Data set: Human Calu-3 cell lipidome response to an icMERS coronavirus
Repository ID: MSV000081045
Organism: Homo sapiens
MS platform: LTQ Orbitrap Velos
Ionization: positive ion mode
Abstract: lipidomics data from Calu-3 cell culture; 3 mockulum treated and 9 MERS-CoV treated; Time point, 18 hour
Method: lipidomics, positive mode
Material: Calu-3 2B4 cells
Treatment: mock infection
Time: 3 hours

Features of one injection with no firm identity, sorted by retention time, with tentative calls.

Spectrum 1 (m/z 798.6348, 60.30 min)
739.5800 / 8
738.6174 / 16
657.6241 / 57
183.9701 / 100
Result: Tentative composition C46H89NO7P+. This scan alone may not settle the call. Much of the strong signal is not assigned to this ion.

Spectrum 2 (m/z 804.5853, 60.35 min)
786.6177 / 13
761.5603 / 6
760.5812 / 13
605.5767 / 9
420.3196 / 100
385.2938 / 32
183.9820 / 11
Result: Ion formula C47H83NO7P+; adduct and structure open. This scan alone may not settle the call.

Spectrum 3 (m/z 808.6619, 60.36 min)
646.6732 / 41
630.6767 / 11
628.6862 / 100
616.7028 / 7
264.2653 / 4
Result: Ion formula C48H90NO8+; adduct and structure open. Likely class: Sphingolipids. This scan alone may not settle the call. Confidence 0.98.
